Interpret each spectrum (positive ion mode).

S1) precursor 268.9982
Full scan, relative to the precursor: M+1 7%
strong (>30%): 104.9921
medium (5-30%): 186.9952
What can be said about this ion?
Reads as salt cluster ion (C6H9O6Na4+). (p = 0.97). It comes off at 1036 s.

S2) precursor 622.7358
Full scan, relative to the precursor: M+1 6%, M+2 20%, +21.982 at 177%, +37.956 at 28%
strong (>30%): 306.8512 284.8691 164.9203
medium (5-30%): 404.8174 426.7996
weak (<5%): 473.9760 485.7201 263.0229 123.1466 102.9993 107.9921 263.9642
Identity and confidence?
Likely inorganic or metal-containing ion. (p = 0.80). It comes off at 1051 s.

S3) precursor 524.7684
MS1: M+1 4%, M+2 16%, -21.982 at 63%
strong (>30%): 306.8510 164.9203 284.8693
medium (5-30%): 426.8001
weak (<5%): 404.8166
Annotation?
Likely inorganic or metal-containing ion. (p = 0.80). It comes off at 1056 s.

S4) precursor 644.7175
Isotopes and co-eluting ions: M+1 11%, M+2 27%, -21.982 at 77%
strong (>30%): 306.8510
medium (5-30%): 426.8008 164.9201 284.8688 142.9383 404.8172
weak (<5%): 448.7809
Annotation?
Likely inorganic or metal-containing ion. (p = 0.80). It comes off at 1058 s.

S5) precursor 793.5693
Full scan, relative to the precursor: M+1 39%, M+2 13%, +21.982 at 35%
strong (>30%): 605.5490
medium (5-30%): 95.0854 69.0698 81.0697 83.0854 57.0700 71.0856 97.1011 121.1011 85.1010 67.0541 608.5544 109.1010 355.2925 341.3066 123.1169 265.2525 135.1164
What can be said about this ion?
By mass alone: 135.1164 C10H15+, 123.1169 C9H15+, 121.1011 C9H13+, 109.1010 C8H13+, 97.1011 C7H13+, 95.0854 C7H11+, 85.1010 C6H13+, 83.0854 C6H11+, 81.0697 C6H9+, 71.0856 C5H11+, 69.0698 C5H9+, 67.0541 C5H7+, 57.0700 C4H9+. It comes off at 1060 s.

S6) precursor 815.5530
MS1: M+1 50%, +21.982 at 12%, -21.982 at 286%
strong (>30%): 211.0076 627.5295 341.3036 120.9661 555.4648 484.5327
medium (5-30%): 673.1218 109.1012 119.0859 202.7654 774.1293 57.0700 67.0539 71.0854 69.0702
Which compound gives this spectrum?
By mass alone: 119.0859 C9H11+, 109.1012 C8H13+, 71.0854 C5H11+, 69.0702 C5H9+, 67.0539 C5H7+, 57.0700 C4H9+. It comes off at 1060 s.

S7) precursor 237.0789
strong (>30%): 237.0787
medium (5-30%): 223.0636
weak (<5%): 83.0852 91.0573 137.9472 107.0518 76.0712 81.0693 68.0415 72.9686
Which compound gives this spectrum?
Likely siloxane background ion. (p = 0.95). It comes off at 1111 s.

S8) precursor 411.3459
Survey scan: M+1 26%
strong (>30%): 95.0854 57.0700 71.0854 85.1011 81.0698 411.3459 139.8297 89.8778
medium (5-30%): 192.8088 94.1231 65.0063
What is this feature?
Tentative composition C25H47O4+. It comes off at 1132 s.
Peaks: 411.3459 = C25H47O4+ precursor | 95.0854 = C7H11+ | 85.1011 = C6H13+ | 81.0698 = C6H9+ | 71.0854 = C5H11+ | 57.0700 = C4H9+

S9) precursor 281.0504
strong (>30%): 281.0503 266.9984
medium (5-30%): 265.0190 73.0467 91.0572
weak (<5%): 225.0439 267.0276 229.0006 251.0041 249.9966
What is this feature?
Likely siloxane background ion. (p = 0.95). It comes off at 1137 s.

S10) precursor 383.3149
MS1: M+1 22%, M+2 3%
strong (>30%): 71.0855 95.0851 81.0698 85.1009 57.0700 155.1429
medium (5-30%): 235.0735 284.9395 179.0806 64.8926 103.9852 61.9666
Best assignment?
Tentative composition C23H43O4+. It comes off at 1138 s.
Peaks: 155.1429 = C10H19O+ | 95.0851 = C7H11+ | 85.1009 = C6H13+ | 81.0698 = C6H9+ | 71.0855 = C5H11+ | 57.0700 = C4H9+

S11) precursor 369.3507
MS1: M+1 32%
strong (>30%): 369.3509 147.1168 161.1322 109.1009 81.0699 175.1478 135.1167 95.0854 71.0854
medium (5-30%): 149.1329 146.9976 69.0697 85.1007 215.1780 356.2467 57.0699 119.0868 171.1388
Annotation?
Tentatively 5-beta-cholestan-3-beta,6-beta-diol, CC(C)CCCC(C)C1CCC2C3CC(O)C4CC(O)CCC4(C)C3CCC12C or a related isomer (C27H48O2, [M+H-2H2O]+). (p = 0.63). It comes off at 1142 s.
Candidates, with the chance of each: Cholestan-3-One, CC(C)CCCC(C)C1CCC2C3CCC4CC(=O)CCC4(C)C3CCC12C as [M+H-H2O]+ 0.14 | 5-beta-cholestan-3-beta,6-beta-diol, CC(C)CCCC(C)C1CCC2C3CC(O)C4CC(O)CCC4(C)C3CCC12C as [M+H-2H2O]+ 0.05 | CC(C)CCCC(C)C1CCC2C3CCC4CC(O)CC(O)C4(C)C3CCC12C as [M+H-2H2O]+ 0.05 | 5alpha-Hydroxycholesterol, CC(C)CCCC(C)C1CCC2C3CCC4(O)CC(O)CCC4(C)C3CCC12C as [M+H-2H2O]+ 0.03 | 5beta-cholestane-3alpha,7alpha-diol, CC(C)CCCC(C)C1CCC2C3C(O)CC4CC(O)CCC4(C)C3CCC12C as [M+H-2H2O]+ 0.03 | none of these 0.70
Peaks: 369.3509 = C27H45+ precursor | 175.1478 = C13H19+ | 161.1322 = C12H17+ | 149.1329 = C11H17+ | 147.1168 = C11H15+ | 135.1167 = C10H15+ | 109.1009 = C8H13+ | 95.0854 = C7H11+ | 85.1007 = C6H13+ | 81.0699 = C6H9+ | 71.0854 = C5H11+ | 69.0697 = C5H9+ | 57.0699 = C4H9+

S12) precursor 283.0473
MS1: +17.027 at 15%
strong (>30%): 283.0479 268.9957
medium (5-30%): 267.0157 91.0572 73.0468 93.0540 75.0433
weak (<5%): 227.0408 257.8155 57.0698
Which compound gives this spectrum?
By mass alone: 93.0540 C3H9O3+, 75.0433 C3H7O2+, 57.0698 C4H9+. It comes off at 1144 s.

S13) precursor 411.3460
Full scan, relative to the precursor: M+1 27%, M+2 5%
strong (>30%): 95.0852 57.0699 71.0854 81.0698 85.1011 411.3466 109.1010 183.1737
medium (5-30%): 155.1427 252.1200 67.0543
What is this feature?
Tentative composition C25H47O4+. It comes off at 1170 s.
Peaks: 411.3466 = C25H47O4+ precursor | 183.1737 = C12H23O+ | 155.1427 = C10H19O+ | 109.1010 = C8H13+ | 95.0852 = C7H11+ | 85.1011 = C6H13+ | 81.0698 = C6H9+ | 71.0854 = C5H11+ | 67.0543 = C5H7+ | 57.0699 = C4H9+

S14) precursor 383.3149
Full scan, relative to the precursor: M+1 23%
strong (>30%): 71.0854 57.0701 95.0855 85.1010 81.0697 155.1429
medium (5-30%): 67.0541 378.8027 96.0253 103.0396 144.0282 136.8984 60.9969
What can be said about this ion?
Tentative composition C23H43O4+. It comes off at 1176 s.
Peaks: 155.1429 = C10H19O+ | 103.0396 = C4H7O3+ | 95.0855 = C7H11+ | 85.1010 = C6H13+ | 81.0697 = C6H9+ | 71.0854 = C5H11+ | 67.0541 = C5H7+ | 57.0701 = C4H9+

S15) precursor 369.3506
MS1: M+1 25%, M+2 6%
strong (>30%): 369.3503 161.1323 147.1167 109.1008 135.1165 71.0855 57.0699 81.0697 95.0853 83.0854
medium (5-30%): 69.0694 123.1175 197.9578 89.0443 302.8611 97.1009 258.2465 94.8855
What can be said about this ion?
Tentatively 5-beta-cholestan-3-beta,6-beta-diol, CC(C)CCCC(C)C1CCC2C3CC(O)C4CC(O)CCC4(C)C3CCC12C or a related isomer (C27H48O2, [M+H-2H2O]+). (p = 0.67). It comes off at 1181 s.
Peaks: 369.3503 = C27H45+ precursor | 161.1323 = C12H17+ | 147.1167 = C11H15+ | 135.1165 = C10H15+ | 123.1175 = C9H15+ | 109.1008 = C8H13+ | 97.1009 = C7H13+ | 95.0853 = C7H11+ | 83.0854 = C6H11+ | 81.0697 = C6H9+ | 71.0855 = C5H11+ | 69.0694 = C5H9+ | 57.0699 = C4H9+

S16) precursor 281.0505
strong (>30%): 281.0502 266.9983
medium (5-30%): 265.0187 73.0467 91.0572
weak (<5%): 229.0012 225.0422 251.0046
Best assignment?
Likely siloxane background ion. (p = 0.95). It comes off at 1189 s.

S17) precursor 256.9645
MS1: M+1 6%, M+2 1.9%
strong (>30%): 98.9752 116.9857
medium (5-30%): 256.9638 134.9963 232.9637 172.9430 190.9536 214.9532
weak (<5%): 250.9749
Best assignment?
Likely inorganic or metal-containing ion. (p = 0.80). It comes off at 1204 s.

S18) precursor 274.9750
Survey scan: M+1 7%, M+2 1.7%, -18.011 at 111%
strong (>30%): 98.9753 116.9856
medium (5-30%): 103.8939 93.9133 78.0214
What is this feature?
Likely inorganic or metal-containing ion. (p = 0.65). It comes off at 1205 s.

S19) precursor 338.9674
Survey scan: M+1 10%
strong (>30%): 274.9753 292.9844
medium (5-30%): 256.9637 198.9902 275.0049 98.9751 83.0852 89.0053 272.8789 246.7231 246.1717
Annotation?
Likely inorganic or metal-containing ion. (p = 0.80). It comes off at 1205 s.

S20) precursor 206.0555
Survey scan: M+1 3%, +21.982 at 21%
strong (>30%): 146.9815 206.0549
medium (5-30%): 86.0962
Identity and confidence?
Likely Phosphocholine, C[N+](C)(C)CCOP(=O)([O-])O (C5H14NO4P, [M+Na]+). Class: Organic phosphoric acids and derivatives. (p = 0.89). It comes off at 1216 s.
Candidates for C5H14NO4P [M+Na]+, with the chance of each: Phosphocholine, C[N+](C)(C)CCOP(=O)([O-])O 0.89 | none of these 0.11
Peaks: 206.0549 = C5H14NNaO4P+ precursor | 146.9815 = C2H5NaO4P+ (loss of C3H9N) | 86.0962 = C5H12N+

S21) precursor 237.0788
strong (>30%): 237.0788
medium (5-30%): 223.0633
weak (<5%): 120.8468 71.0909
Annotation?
Tentative composition C12H14ClN2O+. (p = 0.52). It comes off at 1223 s.
Peaks: 237.0788 = C12H14ClN2O+ precursor | 223.0633 = C11H12ClN2O+ (loss of CH2)

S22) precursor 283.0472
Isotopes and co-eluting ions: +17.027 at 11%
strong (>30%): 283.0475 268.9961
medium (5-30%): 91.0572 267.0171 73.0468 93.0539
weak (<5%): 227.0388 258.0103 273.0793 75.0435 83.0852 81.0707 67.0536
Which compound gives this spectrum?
By mass alone: 93.0539 C3H9O3+, 83.0852 C6H11+, 75.0435 C3H7O2+, 67.0536 C5H7+. It comes off at 1228 s.

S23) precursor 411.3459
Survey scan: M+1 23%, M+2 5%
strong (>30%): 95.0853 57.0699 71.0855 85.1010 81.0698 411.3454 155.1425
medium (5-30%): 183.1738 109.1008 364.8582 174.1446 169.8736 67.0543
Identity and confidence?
Tentative composition C25H47O4+. It comes off at 1228 s.
Peaks: 411.3454 = C25H47O4+ precursor | 183.1738 = C12H23O+ | 155.1425 = C10H19O+ | 109.1008 = C8H13+ | 95.0853 = C7H11+ | 85.1010 = C6H13+ | 81.0698 = C6H9+ | 71.0855 = C5H11+ | 67.0543 = C5H7+ | 57.0699 = C4H9+

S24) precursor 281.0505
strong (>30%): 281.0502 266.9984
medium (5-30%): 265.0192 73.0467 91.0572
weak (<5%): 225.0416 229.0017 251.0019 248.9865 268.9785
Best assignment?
Likely siloxane background ion. (p = 0.95). It comes off at 1247 s.

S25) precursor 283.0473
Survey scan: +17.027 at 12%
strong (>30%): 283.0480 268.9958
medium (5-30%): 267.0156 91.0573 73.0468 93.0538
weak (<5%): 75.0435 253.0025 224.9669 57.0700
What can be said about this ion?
By mass alone: 93.0538 C3H9O3+, 75.0435 C3H7O2+, 57.0700 C4H9+. It comes off at 1253 s.

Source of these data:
Organism or sample type: Homo sapiens
Instrument: Thermo Q Exactive Orbitrap
Sample metadata: treatment: 13C3 serine tracer; strain: A549; material: lung cancer cells; method: reversed phase C18, positive mode; genotype: wild type; time: 24 hours
Study: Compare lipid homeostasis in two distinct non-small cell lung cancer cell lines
